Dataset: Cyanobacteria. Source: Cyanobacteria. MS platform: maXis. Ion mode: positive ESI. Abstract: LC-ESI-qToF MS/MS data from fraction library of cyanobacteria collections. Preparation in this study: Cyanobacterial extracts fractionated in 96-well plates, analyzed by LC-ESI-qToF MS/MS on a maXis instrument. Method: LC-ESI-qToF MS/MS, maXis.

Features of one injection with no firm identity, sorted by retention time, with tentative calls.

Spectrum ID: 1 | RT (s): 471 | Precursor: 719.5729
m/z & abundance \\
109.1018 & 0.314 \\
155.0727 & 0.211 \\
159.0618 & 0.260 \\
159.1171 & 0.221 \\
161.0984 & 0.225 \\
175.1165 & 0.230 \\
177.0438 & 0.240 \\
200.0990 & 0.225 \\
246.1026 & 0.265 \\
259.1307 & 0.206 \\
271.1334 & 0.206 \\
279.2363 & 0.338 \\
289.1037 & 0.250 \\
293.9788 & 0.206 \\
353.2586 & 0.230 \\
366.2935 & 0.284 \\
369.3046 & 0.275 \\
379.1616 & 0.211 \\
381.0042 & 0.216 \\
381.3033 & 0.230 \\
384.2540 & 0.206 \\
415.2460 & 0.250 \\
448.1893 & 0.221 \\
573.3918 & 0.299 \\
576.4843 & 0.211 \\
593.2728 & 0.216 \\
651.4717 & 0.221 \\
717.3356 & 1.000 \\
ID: Ion formula probably C46H75N2O4+. Another ion of the same compound would help confirm this.

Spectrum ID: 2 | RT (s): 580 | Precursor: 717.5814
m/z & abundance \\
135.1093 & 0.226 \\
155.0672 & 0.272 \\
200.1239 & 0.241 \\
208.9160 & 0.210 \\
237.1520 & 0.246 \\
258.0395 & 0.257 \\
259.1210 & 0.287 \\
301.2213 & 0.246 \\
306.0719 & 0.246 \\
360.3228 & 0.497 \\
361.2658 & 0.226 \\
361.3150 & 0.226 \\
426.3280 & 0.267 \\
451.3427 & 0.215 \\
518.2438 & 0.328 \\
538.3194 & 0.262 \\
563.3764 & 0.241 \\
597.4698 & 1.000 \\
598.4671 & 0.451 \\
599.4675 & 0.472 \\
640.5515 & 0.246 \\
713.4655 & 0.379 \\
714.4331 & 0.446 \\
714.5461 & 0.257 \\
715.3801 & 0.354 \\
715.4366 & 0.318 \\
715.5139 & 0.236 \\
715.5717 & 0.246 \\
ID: Ion formula probably C43H82KO5+. Another ion of the same compound would help confirm this.

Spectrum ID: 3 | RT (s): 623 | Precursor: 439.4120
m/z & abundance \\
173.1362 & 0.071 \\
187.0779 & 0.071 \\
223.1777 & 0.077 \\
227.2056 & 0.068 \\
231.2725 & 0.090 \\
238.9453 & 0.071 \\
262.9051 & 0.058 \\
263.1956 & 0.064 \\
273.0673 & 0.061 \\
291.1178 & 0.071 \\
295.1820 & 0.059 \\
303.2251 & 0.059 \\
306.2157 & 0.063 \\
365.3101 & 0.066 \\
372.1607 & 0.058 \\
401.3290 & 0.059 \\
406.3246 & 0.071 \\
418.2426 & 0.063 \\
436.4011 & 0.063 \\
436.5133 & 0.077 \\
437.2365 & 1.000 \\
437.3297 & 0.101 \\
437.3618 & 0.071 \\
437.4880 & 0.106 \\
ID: Ion formula probably C28H55O3+. A better scan would help confirm this. Much of the strong signal is not assigned to this ion.

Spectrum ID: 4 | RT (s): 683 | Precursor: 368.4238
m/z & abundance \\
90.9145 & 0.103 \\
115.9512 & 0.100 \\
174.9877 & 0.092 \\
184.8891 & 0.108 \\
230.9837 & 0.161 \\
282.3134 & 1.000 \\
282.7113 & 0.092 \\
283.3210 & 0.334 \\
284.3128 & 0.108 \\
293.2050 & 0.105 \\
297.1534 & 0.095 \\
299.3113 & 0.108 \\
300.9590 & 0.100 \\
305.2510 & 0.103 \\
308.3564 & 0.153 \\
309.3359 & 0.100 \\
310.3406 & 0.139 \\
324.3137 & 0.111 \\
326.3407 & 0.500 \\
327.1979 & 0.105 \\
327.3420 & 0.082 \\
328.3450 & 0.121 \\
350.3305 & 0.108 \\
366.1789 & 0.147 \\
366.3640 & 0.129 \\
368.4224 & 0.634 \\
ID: Ion formula probably C25H54N+.

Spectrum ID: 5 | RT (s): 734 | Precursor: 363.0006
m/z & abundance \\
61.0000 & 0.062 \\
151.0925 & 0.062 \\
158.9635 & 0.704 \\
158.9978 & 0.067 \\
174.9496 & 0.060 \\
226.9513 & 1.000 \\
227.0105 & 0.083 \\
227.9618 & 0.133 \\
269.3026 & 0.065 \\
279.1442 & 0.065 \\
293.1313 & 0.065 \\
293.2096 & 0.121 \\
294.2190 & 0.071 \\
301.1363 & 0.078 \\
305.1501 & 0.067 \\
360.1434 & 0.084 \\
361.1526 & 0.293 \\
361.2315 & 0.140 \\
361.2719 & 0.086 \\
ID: Likely inorganic or metal-containing ion. (p = 0.80)

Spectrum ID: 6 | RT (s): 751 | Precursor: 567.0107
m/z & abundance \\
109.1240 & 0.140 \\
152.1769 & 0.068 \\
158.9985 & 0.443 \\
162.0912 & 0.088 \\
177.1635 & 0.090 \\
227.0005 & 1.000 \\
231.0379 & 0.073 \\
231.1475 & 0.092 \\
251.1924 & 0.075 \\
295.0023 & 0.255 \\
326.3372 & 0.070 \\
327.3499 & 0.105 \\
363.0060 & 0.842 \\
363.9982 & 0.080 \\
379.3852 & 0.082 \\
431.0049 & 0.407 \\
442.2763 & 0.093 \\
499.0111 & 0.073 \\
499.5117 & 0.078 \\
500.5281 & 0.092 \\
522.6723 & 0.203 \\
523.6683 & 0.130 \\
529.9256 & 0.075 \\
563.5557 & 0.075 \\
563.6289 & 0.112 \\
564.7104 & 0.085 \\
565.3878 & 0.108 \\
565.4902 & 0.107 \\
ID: Likely inorganic or metal-containing ion. A better scan would help confirm this. (p = 0.61)
